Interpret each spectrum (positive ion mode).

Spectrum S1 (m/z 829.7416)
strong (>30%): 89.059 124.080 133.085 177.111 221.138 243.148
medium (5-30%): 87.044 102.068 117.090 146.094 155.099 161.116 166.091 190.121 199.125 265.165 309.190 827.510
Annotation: Fragments with one fitting formula: 89.059 C4H9O2+, 87.044 C4H7O2+. Often a marker: 89.059 (polyethylene glycol unit); isomers are possible. Elutes at 4.4 min.

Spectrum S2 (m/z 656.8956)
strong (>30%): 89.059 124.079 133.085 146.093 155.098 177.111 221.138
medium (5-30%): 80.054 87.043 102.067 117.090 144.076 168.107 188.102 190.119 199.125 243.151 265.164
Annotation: Fragments with one fitting formula: 144.076 C5H10N3O2+, 89.059 C4H9O2+, 87.043 C4H7O2+. Often a marker: 89.059 (polyethylene glycol unit); isomers are possible. Elutes at 4.5 min.

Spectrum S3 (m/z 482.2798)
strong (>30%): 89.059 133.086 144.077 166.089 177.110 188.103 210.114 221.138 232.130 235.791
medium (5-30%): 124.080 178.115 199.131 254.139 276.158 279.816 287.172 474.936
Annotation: Fragments with one fitting formula: 133.086 C6H13O3+, 89.059 C4H9O2+. Often a marker: 133.086 (polyethylene glycol unit), 89.059 (polyethylene glycol unit); isomers are possible. Elutes at 3.8 min.

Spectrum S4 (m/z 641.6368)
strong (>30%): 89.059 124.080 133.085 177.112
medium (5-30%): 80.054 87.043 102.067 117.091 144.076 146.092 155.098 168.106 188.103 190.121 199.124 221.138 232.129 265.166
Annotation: Fragments with one fitting formula: 144.076 C5H10N3O2+, 117.091 C6H13O2+, 89.059 C4H9O2+. Often a marker: 89.059 (polyethylene glycol unit); isomers are possible. Elutes at 4.3 min.

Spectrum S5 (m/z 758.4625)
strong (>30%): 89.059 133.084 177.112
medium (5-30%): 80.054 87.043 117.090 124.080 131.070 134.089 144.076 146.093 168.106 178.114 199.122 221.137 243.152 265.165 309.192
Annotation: Fragments with one fitting formula: 144.076 C5H10N3O2+, 89.059 C4H9O2+, 87.043 C4H7O2+. Often a marker: 89.059 (polyethylene glycol unit); isomers are possible. Elutes at 4.4 min.

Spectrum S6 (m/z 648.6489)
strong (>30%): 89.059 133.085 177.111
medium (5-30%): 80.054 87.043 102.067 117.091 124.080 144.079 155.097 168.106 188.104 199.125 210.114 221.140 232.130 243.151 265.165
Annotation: Fragments with one fitting formula: 89.059 C4H9O2+, 87.043 C4H7O2+. Often a marker: 89.059 (polyethylene glycol unit); isomers are possible. Elutes at 4.3 min.

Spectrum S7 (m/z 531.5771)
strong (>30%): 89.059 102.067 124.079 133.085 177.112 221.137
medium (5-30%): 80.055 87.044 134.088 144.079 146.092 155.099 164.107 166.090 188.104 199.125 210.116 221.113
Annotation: Fragments with one fitting formula: 146.092 C5H12N3O2+, 89.059 C4H9O2+, 87.044 C4H7O2+. Often a marker: 89.059 (polyethylene glycol unit); isomers are possible. Elutes at 4.2 min.

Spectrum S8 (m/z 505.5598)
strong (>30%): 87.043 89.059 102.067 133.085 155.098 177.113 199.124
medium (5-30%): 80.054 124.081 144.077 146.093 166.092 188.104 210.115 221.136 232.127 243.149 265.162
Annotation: Fragments with one fitting formula: 89.059 C4H9O2+, 87.043 C4H7O2+. Often a marker: 89.059 (polyethylene glycol unit); isomers are possible. Elutes at 4.1 min.

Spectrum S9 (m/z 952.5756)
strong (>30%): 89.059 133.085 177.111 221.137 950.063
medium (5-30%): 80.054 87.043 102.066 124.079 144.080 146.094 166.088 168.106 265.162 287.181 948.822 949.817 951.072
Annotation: Fragments with one fitting formula: 144.080 C10H10N+, 89.059 C4H9O2+, 87.043 C4H7O2+. Often a marker: 89.059 (polyethylene glycol unit); isomers are possible. Elutes at 4.5 min.

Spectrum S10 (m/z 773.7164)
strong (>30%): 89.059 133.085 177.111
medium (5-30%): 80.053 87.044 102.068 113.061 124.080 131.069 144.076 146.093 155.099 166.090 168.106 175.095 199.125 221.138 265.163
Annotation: Fragments with one fitting formula: 89.059 C4H9O2+, 87.044 C4H7O2+. Often a marker: 89.059 (polyethylene glycol unit); isomers are possible. Elutes at 4.4 min.

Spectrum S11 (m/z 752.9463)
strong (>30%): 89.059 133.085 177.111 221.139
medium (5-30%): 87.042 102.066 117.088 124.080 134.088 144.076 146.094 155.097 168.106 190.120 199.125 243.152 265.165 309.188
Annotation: Fragments with one fitting formula: 144.076 C5H10N3O2+, 89.059 C4H9O2+. Often a marker: 89.059 (polyethylene glycol unit); isomers are possible. Elutes at 4.4 min.

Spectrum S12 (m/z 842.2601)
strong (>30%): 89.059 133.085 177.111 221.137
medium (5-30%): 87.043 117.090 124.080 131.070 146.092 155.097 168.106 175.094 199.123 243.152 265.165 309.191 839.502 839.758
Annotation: Fragments with one fitting formula: 89.059 C4H9O2+, 87.043 C4H7O2+. Often a marker: 89.059 (polyethylene glycol unit); isomers are possible. Elutes at 4.5 min.

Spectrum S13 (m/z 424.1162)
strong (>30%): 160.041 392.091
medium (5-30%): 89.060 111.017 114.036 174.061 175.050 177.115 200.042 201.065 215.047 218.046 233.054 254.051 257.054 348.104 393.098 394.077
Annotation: Precursor loses CH4O to 392.091. Fragments with one fitting formula: 89.060 C4H9O2+. Elutes at 3.5 min.

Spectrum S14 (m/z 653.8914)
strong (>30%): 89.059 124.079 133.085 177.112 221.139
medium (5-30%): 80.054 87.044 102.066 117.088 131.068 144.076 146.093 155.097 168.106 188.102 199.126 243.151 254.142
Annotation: Fragments with one fitting formula: 89.059 C4H9O2+, 87.044 C4H7O2+. Often a marker: 89.059 (polyethylene glycol unit); isomers are possible. Elutes at 4.3 min.

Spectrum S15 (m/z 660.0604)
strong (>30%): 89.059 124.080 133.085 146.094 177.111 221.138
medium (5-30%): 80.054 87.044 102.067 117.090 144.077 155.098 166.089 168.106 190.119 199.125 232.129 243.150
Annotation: Fragments with one fitting formula: 89.059 C4H9O2+, 87.044 C4H7O2+. Often a marker: 89.059 (polyethylene glycol unit); isomers are possible. Elutes at 4.5 min.

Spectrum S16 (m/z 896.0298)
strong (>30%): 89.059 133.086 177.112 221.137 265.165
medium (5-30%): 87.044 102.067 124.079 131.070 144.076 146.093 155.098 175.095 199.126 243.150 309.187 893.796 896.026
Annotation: Fragments with one fitting formula: 89.059 C4H9O2+, 87.044 C4H7O2+. Often a marker: 89.059 (polyethylene glycol unit); isomers are possible. Elutes at 4.5 min.

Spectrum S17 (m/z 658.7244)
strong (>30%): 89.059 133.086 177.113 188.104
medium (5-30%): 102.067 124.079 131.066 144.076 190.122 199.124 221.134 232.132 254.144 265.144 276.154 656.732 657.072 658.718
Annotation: Fragments with one fitting formula: 144.076 C5H10N3O2+, 89.059 C4H9O2+. Often a marker: 89.059 (polyethylene glycol unit); isomers are possible. Elutes at 4.1 min.

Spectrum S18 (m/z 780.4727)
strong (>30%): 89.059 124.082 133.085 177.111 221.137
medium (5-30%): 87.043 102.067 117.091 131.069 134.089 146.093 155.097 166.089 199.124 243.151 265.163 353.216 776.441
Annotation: Fragments with one fitting formula: 89.059 C4H9O2+, 87.043 C4H7O2+. Often a marker: 89.059 (polyethylene glycol unit); isomers are possible. Elutes at 4.4 min.

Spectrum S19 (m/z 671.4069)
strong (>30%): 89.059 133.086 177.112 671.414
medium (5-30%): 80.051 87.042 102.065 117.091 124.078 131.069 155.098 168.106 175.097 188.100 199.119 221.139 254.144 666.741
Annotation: Fragments with one fitting formula: 133.086 C6H13O3+, 102.065 C3H8N3O+, 89.059 C4H9O2+. Often a marker: 133.086 (polyethylene glycol unit), 89.059 (polyethylene glycol unit); isomers are possible. Elutes at 4.1 min.

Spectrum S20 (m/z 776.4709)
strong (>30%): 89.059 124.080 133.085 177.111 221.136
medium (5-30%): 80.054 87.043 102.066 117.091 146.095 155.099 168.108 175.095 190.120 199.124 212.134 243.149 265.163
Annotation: Fragments with one fitting formula: 89.059 C4H9O2+. Often a marker: 89.059 (polyethylene glycol unit); isomers are possible. Elutes at 4.4 min.

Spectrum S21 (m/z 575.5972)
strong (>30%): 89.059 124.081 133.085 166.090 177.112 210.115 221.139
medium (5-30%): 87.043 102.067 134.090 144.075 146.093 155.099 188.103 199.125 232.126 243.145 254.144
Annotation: Fragments with one fitting formula: 89.059 C4H9O2+, 87.043 C4H7O2+. Often a marker: 89.059 (polyethylene glycol unit); isomers are possible. Elutes at 4.2 min.

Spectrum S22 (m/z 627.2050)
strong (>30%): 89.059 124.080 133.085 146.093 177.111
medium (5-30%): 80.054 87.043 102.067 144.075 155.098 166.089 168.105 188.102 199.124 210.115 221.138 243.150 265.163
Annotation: Fragments with one fitting formula: 144.075 C5H10N3O2+, 89.059 C4H9O2+, 87.043 C4H7O2+. Often a marker: 89.059 (polyethylene glycol unit); isomers are possible. Elutes at 4.5 min.

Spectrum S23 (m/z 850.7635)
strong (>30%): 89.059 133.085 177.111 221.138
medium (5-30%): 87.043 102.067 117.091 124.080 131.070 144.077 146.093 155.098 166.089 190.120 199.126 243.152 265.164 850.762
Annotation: Fragments with one fitting formula: 117.091 C6H13O2+, 89.059 C4H9O2+. Often a marker: 89.059 (polyethylene glycol unit); isomers are possible. Elutes at 4.5 min.

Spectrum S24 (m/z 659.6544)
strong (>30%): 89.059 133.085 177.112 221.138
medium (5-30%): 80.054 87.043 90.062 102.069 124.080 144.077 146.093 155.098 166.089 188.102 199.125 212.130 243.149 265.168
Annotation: Fragments with one fitting formula: 87.043 C4H7O2+. Elutes at 4.3 min.

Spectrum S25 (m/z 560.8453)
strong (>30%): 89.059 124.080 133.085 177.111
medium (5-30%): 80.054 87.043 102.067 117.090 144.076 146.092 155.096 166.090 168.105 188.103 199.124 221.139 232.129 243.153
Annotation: Fragments with one fitting formula: 146.092 C5H12N3O2+, 144.076 C5H10N3O2+, 89.059 C4H9O2+. Often a marker: 89.059 (polyethylene glycol unit); isomers are possible. Elutes at 4.2 min.

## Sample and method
Sample origin: Homo sapiens
MS platform: maXis impact HD
Extract: 90% ethanol-water
Method: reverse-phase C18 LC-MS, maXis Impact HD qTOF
Material: stool (fecal swab)
Data set: American Gut Phase 1 - Metabolomics
MassIVE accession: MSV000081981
